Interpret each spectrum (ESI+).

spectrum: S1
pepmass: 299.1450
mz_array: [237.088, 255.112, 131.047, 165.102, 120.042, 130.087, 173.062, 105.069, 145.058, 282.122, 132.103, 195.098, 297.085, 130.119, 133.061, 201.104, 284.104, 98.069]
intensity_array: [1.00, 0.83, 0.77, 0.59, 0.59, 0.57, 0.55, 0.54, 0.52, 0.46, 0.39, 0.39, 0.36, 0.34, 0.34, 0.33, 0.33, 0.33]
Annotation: Low-mass fragments fit 132.103 C6H14NO2+. Formula candidates: C16H19N4O2+ (score 0.13, explains 77%). Retention time: 4.0 min.

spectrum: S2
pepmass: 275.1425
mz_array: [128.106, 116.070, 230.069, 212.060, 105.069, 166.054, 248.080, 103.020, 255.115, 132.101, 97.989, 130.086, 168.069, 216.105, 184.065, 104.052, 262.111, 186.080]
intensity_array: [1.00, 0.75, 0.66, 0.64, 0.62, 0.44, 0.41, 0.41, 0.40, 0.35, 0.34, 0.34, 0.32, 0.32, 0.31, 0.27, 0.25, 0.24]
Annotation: Low-mass fragments fit 116.070 C5H10NO2+. Retention time: 4.0 min.

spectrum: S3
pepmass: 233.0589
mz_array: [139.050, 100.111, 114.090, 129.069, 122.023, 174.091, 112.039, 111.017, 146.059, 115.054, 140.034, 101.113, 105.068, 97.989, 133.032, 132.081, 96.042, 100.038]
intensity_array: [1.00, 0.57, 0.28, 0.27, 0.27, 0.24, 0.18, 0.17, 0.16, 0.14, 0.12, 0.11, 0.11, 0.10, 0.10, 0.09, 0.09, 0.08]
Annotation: Unknown. Retention time: 4.1 min.

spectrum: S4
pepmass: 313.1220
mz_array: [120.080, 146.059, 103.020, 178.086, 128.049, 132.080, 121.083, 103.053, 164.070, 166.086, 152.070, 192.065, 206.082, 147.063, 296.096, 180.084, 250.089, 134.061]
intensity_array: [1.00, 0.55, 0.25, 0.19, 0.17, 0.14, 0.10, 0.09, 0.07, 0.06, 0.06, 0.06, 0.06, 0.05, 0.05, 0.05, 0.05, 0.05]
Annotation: Likely formula C14H20N2O4S ([M+H]+, ion C14H21N2O4S+). Retention time: 4.2 min.
Peak assignments: 296.096 = C14H18NO4S+ (NH3 lost); 250.089 = C13H16NO2S+ (CH5NO2 lost); 192.065 = C10H10NO3+ (C4H11NOS lost); 180.084 = C10H14NS+ (C4H7NO4 lost); 178.086 = C10H12NO2+ (C4H9NO2S lost); 166.086 = C9H12NO2+ (C5H9NO2S lost); 164.070 = C9H10NO2+ (C5H11NO2S lost); 152.070 = C8H10NO2+ (C6H11NO2S lost); 146.059 = C9H8NO+ (C5H13NO3S lost); 134.061 = C8H8NO+ (C6H13NO3S lost); 132.080 = C9H10N+ (C5H11NO4S lost); 128.049 = C9H6N+ (C5H15NO4S lost); 120.080 = C8H10N+ (C6H11NO4S lost); 103.053 = C8H7+; 103.020 = C4H7OS+
Possible structures for C14H20N2O4S [M+H]+ (probability): CSCC(N)C(O)C(=O)NC(Cc1ccccc1)C(=O)O (in silico), p=0.10; something else, p=0.90

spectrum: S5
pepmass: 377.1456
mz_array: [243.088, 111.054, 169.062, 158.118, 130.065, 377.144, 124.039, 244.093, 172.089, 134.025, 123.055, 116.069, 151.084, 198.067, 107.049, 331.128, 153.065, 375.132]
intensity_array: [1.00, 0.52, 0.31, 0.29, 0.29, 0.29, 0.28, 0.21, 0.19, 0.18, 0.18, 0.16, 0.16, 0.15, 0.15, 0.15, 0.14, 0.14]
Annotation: [M+H]+ of C17H20N4O6; best candidate, uncertain: Riboflavin, Cc1cc2nc3c(=O)[nH]c(=O)nc-3n(CC(O)C(O)C(O)CO)c2cc1C. Likely class: Pteridines and derivatives. Retention time: 4.2 min.
Peak assignments: 377.144 = precursor; 243.088 = C12H11N4O2+ (C5H10O4 lost); 158.118 = C8H16NO2+; 153.065 = C7H9N2O2+; 130.065 = C9H8N+; 124.039 = C6H6NO2+; 123.055 = C6H7N2O+; 116.069 = C5H10NO2+; 111.054 = C5H7N2O+; 107.049 = C7H7O+
Possible structures for C17H20N4O6 [M+H]+ (probability): Riboflavin, Cc1cc2nc3c(=O)[nH]c(=O)nc-3n(CC(O)C(O)C(O)CO)c2cc1C, p=0.58; something else, p=0.42

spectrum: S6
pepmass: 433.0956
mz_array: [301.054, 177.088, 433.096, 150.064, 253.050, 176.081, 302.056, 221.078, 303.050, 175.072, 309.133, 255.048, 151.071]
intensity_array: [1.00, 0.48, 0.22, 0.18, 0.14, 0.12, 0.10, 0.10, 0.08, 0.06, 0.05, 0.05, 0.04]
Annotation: Losses from the precursor: C5H8O4 to 301.054. Formula candidates: C18H17N4O9+ (score 0.14, explains 100%). Retention time: 4.2 min.

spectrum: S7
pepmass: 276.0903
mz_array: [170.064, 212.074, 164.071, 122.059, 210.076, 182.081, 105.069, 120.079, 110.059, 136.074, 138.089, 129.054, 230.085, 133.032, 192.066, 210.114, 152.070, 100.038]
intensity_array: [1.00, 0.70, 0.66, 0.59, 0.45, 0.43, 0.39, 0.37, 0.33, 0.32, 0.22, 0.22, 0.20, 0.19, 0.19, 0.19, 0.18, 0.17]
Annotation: Losses from the precursor: CH2O2 to 230.085, CH2O2 + H2O to 212.074. Formula candidates: C11H18NO5S+ (score 0.35, explains 96%). Retention time: 4.2 min.

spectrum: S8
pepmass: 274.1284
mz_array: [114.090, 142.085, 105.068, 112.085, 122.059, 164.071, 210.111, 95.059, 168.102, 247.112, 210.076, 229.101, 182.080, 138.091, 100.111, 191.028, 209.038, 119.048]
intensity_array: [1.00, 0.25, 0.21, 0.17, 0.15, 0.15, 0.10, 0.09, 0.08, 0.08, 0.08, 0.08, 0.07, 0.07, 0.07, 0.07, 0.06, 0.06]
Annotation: Losses from the precursor: C5H8O4 to 142.085. Low-mass fragments fit 100.111 C6H14N+. Retention time: 4.3 min.

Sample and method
Organism: Photorhabdus or Xenorhabdus
MS platform: impact
Preparation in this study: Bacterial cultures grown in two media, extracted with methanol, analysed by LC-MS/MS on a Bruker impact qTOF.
Extract: methanol
Material: bacterial culture extract
Method: Bruker impact qTOF LC-MS/MS
Data set: PhotoXeno Thai screen
